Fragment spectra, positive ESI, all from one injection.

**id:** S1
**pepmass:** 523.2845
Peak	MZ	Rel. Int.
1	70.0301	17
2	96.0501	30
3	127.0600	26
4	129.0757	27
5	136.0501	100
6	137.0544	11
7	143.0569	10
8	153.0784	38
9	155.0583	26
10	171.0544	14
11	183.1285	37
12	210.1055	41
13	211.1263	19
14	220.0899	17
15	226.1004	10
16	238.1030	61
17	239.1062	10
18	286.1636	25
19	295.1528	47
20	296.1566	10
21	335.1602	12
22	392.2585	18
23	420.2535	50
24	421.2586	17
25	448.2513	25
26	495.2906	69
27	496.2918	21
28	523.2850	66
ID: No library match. No formula scored well. Precursor loses C2H5NO2 to 448.2513. Small ions: 136.0501 C6H6N3O+. RT = 126 s

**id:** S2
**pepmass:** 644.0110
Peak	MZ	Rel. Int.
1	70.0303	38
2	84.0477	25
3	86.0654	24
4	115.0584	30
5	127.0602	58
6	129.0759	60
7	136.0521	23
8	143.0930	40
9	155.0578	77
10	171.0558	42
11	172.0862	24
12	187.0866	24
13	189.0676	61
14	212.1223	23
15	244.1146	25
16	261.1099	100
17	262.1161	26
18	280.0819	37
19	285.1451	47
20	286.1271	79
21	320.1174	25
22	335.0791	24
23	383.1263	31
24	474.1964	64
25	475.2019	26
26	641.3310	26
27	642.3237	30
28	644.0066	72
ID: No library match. No formula scored well. Small ions: 143.0930 C5H11N4O+. RT = 101 s

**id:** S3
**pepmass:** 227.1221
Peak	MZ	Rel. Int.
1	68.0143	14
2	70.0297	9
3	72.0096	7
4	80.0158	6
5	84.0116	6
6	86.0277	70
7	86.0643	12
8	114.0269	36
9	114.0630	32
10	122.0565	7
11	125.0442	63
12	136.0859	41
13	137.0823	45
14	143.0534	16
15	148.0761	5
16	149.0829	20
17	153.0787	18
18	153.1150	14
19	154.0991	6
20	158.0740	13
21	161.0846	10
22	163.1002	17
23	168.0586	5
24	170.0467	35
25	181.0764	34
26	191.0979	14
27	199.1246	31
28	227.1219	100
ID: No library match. No formula scored well. RT = 121 s

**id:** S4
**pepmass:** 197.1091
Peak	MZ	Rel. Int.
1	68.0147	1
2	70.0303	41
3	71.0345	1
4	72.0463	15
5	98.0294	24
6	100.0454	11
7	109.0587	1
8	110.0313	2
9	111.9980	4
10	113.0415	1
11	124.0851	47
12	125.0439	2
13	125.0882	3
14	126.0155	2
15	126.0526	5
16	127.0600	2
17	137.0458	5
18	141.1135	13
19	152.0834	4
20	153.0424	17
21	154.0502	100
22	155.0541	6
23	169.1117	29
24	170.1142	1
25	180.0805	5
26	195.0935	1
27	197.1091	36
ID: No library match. No formula scored well. RT = 108 s

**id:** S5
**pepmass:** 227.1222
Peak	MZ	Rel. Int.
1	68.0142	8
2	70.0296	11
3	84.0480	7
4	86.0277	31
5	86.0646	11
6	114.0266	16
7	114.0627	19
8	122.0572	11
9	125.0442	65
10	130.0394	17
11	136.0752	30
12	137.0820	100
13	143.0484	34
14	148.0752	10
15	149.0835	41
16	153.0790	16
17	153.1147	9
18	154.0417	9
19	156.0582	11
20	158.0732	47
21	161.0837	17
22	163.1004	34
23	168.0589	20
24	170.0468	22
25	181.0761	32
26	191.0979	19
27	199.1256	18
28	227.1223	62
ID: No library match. No formula scored well. RT = 117 s

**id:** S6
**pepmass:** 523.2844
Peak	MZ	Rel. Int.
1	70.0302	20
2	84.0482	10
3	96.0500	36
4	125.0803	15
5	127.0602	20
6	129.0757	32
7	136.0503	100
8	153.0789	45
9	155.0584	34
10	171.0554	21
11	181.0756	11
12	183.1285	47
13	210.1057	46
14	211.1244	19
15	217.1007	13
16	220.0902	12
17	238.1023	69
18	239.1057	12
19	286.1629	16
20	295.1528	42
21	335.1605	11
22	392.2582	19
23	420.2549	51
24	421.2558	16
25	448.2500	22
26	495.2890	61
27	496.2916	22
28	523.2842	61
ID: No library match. No formula scored well. Precursor loses CO to 495.2890. RT = 127 s

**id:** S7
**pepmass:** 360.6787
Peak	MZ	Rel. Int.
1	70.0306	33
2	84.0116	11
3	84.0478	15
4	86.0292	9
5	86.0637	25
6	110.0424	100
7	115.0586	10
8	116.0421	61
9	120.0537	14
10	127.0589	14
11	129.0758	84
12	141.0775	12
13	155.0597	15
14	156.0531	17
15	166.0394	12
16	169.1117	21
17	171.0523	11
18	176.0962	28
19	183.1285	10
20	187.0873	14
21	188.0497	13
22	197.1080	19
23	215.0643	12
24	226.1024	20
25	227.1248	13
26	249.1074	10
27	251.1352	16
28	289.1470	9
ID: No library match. No formula scored well. Small ions: 141.0775 C5H9N4O+. RT = 120 s

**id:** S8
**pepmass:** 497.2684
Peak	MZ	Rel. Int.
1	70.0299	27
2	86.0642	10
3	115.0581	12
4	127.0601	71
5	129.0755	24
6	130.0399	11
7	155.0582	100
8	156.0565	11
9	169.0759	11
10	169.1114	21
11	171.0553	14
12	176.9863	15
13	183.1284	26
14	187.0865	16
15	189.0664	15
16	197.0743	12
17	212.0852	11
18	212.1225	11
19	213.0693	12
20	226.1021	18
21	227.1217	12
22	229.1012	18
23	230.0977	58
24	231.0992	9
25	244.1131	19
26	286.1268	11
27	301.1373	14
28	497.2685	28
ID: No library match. No formula scored well. Small ions: 130.0399 C7H4N3+. RT = 121 s

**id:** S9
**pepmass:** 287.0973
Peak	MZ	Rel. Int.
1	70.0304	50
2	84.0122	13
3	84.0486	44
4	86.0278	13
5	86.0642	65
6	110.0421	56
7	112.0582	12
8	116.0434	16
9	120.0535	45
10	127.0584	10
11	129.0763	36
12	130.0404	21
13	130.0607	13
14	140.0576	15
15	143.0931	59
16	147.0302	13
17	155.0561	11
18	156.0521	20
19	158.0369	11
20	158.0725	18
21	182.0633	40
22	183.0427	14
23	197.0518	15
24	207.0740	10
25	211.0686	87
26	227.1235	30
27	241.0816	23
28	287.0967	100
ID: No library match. No formula scored well. Small ions: 143.0931 C5H11N4O+, 130.0404 C7H4N3+. RT = 126 s

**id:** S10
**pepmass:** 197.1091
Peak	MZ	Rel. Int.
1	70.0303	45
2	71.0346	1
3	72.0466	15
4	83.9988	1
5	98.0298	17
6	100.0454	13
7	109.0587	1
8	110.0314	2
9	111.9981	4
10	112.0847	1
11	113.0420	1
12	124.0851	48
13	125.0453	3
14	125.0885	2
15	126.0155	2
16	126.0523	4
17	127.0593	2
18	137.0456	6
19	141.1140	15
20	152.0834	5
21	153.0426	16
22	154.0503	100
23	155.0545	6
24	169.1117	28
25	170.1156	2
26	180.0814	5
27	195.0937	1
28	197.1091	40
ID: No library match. No formula scored well. RT = 96 s

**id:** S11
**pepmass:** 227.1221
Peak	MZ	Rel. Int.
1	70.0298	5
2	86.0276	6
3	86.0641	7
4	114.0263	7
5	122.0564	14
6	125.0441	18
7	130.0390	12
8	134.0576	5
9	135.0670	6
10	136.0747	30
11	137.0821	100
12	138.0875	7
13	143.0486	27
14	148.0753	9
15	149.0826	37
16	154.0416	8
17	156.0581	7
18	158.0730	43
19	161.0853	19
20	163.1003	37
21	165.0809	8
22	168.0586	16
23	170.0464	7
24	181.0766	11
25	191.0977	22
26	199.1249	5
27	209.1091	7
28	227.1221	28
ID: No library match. No formula scored well. RT = 114 s

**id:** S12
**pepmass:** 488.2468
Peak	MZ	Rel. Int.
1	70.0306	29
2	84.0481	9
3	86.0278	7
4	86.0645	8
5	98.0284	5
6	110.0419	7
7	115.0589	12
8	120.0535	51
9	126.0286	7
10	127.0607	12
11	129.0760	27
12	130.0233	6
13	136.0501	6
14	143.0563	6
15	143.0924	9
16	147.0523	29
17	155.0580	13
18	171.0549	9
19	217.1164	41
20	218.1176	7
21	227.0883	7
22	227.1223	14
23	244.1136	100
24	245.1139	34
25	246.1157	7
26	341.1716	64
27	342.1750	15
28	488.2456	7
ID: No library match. No formula scored well. Small ions: 143.0924 C5H11N4O+, 136.0501 C6H6N3O+. RT = 126 s

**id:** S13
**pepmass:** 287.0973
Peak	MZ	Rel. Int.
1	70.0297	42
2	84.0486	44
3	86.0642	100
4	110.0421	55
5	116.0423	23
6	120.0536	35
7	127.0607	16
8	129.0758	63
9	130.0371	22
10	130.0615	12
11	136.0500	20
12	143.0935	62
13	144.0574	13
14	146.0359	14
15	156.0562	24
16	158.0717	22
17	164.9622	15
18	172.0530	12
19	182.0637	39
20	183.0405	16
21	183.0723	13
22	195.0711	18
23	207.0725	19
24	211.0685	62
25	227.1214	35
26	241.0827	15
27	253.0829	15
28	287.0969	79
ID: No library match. No formula scored well. Small ions: 158.0717 C9H8N3+, 136.0500 C6H6N3O+. RT = 125 s

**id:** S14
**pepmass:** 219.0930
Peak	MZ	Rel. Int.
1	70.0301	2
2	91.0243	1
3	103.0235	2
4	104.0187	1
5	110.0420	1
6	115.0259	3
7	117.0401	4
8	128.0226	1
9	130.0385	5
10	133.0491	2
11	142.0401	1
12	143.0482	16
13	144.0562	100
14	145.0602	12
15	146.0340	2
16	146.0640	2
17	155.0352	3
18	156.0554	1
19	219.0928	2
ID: Reads as inorganic or metal-containing ion. A better scan would help confirm this. Confidence 0.77. RT = 101 s

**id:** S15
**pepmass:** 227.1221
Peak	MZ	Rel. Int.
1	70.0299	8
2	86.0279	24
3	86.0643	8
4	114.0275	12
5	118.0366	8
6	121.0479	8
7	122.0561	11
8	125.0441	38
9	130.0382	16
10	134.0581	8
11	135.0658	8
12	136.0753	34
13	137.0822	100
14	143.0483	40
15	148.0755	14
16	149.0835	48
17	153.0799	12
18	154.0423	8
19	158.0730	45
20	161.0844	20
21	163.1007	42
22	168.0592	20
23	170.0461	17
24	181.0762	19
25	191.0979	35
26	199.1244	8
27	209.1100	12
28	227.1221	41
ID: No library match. No formula scored well. Precursor loses H2O to 209.1100. Small ions: 136.0753 C8H10NO+. Often a marker: 136.0753 (tyrosine immonium); isomers are possible. RT = 116 s

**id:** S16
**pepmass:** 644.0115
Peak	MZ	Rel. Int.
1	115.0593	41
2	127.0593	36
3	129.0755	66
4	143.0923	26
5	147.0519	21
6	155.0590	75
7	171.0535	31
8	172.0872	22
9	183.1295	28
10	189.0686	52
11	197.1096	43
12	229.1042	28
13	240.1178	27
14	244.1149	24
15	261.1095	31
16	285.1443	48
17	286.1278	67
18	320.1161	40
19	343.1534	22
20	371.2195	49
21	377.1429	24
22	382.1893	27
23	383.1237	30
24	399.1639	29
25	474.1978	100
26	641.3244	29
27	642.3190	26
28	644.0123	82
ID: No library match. No formula scored well. Small ions: 172.0872 C10H10N3+, 143.0923 C5H11N4O+. RT = 109 s

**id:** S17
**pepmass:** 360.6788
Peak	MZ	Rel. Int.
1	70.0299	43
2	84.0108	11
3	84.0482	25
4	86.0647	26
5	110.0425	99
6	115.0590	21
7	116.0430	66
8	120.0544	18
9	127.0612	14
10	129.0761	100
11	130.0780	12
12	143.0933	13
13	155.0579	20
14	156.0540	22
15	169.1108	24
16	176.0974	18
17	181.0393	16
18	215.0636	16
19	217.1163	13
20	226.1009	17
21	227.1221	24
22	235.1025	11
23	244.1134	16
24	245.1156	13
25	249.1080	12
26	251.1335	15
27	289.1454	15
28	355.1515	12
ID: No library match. No formula scored well. RT = 125 s

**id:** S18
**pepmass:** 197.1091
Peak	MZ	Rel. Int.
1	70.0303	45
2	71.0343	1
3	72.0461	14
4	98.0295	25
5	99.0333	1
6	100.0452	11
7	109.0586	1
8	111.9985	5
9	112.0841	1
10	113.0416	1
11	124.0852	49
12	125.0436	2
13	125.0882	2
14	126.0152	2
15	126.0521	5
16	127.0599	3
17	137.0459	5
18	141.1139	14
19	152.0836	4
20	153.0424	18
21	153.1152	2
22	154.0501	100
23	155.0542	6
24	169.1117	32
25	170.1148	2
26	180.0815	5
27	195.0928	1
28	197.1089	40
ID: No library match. No formula scored well. RT = 111 s

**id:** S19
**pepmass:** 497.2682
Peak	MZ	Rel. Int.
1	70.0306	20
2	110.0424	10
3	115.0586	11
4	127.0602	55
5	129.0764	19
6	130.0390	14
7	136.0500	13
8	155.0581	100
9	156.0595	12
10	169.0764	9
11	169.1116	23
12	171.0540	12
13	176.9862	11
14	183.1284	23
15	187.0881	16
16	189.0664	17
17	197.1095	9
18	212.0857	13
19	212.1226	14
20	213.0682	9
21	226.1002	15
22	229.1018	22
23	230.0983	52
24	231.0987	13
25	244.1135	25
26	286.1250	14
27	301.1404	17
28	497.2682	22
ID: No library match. No formula scored well. Small ions: 169.0764 C11H9N2+, 136.0500 C6H6N3O+. RT = 120 s

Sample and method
Organism listed for the study: Skin microbe isolates
MS platform: impact HD
Material: culture extract of skin isolate
Setting: human skin isolate
Medium: TSB
Extract: SPE HLB, 100% MeOH elution
Title: Human Skin Microbiome Isolates
Tags: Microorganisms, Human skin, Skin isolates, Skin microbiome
